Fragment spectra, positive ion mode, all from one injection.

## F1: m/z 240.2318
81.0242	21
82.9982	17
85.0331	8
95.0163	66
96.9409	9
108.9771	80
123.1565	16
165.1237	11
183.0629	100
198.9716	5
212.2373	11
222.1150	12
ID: Neutral losses: CO to 212.2373. Formula: undetermined. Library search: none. RT = 65.7 min Energy setting: 35.

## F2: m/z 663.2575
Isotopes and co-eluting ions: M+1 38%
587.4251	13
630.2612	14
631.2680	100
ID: Candidate ion formulas, none certain: C32H43N2O11S+ (73% of fragment height). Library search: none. RT = 65.4 min Energy setting: 35.

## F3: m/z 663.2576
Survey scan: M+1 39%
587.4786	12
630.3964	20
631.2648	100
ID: Candidate ion formulas, none certain: C33H44O12P+ (46% of fragment height). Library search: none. RT = 65.3 min Energy setting: 35.

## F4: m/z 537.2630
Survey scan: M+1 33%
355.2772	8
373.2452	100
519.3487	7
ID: Candidate ion formulas, none certain: C27H41N2O7S+ (65% of fragment height). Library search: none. RT = 65.6 min Energy setting: 35.

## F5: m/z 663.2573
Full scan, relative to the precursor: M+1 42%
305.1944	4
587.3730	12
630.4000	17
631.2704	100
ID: Candidate ion formulas, none certain: C32H43N2O11S+ (60% of fragment height). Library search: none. RT = 65.6 min Energy setting: 35.

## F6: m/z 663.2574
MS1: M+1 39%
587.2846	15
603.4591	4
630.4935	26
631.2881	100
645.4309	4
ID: Candidate ion formulas, none certain: C32H43N2O11S+ (66% of fragment height). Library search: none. RT = 65.4 min Energy setting: 35.

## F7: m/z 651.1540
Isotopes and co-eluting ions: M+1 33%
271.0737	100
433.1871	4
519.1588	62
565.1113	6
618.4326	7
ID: Candidate ion formulas, none certain: C23H32N4O16P+ (67% of fragment height). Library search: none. RT = 65.6 min Energy setting: 35.

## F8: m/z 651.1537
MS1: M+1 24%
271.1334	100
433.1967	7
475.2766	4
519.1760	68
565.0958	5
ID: Candidate ion formulas, none certain: C23H32N4O16P+ (77% of fragment height). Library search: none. RT = 65.8 min Energy setting: 35.

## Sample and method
Listed for the study as a whole: Petroselinum crispum, blank sample
MS platform: LTQ-FT (Thermo Fisher Scientific)
This injection: treatment: cultivation shelf grown, 15N labeled; tissue: shoot; organism: Petroselinum crispum
Study: LC-MS analysis of parsley
Repository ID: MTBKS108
